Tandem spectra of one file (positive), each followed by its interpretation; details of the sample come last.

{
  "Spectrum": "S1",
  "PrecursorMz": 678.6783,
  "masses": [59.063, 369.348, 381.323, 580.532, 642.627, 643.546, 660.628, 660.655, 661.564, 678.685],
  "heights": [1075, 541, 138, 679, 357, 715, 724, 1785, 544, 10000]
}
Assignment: Likely inorganic or metal-containing ion. Elutes at 8.9 min.

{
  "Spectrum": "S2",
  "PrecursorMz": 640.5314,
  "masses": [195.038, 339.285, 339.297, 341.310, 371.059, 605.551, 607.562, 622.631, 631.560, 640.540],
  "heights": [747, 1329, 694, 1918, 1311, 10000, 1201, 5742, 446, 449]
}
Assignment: Likely inorganic or metal-containing ion. A better scan would help confirm this. Elutes at 8.9 min.

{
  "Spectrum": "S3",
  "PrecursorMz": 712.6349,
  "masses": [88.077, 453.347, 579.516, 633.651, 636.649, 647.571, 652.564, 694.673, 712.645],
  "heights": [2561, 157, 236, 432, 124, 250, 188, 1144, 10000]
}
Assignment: Tentative composition C43H86NO6+. A better scan would help confirm this. Elutes at 8.9 min.
Annotated peaks: 88.077 C4H10NO+; 712.645 C43H86NO6+ (precursor)

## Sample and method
Species: Homo sapiens
Study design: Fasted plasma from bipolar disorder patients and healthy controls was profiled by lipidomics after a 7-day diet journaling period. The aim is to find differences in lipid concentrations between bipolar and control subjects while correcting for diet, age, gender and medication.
This injection: method: positive mode QTOF; material: fasted plasma; clinical group: bipolar disorder (type I)
Title: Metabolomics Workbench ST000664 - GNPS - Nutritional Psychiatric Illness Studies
